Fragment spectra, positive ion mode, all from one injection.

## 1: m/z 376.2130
strong (>30%): 206.073 [C12H13ClN+] 293.141 [C16H22ClN2O+ loss of C5H9N] 359.189 [C21H28ClN2O+ loss of NH3]
medium (5-30%): 154.122 [C9H16NO+] 166.042 [C9H9ClN+] 170.096 [C12H12N+] 237.196 [C14H25N2O+] 249.115 [C14H18ClN2+] 276.115 [C16H19ClNO+] 342.161
weak (<5%): 125.015 140.026 [C7H7ClN+] 171.149 [C9H19N2O+]
Likely formula C21H30ClN3O ([M+H]+, ion C21H31ClN3O+). Estimated probability 0.78. RT 347 s.

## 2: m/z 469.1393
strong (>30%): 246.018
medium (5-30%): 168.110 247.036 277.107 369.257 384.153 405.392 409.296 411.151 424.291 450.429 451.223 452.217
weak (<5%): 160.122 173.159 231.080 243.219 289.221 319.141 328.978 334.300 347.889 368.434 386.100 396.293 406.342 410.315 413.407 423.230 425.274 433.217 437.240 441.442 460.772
Tentative composition C24H28Cl2N2NaO2+. This ion alone may not settle the call. RT 365 s.

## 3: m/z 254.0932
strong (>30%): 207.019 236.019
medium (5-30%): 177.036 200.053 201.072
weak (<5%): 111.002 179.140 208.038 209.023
The ion is C13H17ClNO2+. A better scan would help confirm this. Much of the strong signal is not assigned to this ion. RT 377 s.

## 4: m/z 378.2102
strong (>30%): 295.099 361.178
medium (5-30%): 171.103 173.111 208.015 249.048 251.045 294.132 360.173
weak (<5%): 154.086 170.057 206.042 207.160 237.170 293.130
Tentative composition C21H31ClN3O+. The selected precursor is its M+2 isotope peak. RT 352 s.

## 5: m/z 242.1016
strong (>30%): 224.092 [C11H14NO4+ loss of H2O] 242.102 [C11H16NO5+ precursor]
medium (5-30%): 127.012 128.015 182.062 183.066 [C9H11O4+ loss of C2H5NO] 210.057 211.060 [C10H11O5+ loss of CH5N] 222.085
weak (<5%): 129.019 154.023 155.026 156.029 167.034 181.059
Tentative composition C11H16NO5+. A better scan would help confirm this. Estimated probability 0.79. RT 389 s.

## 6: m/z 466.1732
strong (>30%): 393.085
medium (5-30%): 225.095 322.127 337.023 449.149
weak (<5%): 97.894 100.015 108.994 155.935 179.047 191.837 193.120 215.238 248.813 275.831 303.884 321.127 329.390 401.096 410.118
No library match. Formula: undetermined. RT 371 s.

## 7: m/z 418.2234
strong (>30%): 233.083 [C13H14ClN2+] 247.099 [C14H16ClN2+] 400.214 [C23H31ClN3O+ loss of H2O]
medium (5-30%): 154.122 [C9H16NO+] 155.106 [C9H15O2+] 163.111 [C11H15O+] 171.149 [C9H19N2O+] 172.133 [C9H18NO2+] 206.073 [C12H13ClN+] 218.072 [C13H13ClN+] 221.110 248.083 [C14H15ClNO+] 335.151 [C18H24ClN2O2+ loss of C5H9N] 374.225 383.188 [C23H28ClN2O+ loss of H2O + NH3] 401.200 [C23H30ClN2O2+ loss of NH3] 418.224 [C23H33ClN3O2+ precursor]
weak (<5%): 109.101 138.994 183.149 263.093 279.206 317.140 318.124
Likely formula C23H32ClN3O2 ([M+H]+, ion C23H33ClN3O2+). Estimated probability 0.73. RT 366 s.

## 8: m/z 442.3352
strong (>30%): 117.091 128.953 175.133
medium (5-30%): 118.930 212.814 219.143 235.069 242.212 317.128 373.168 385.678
Tentative composition C21H48NO8+. RT 362 s.

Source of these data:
Organism: Mus musculus
Acquired on: LTQ Orbitrap Velos
Sample: time: 4 days; method: LC-MS/MS lipidomics, positive mode, C18 150 mm; material: brain cortex; extract: MPLEx chloroform/methanol, lipid phase; strain: C57BL/6J; treatment: mock (PBS)
Dataset: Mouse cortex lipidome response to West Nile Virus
Keywords: omics, lipidomics, WNV
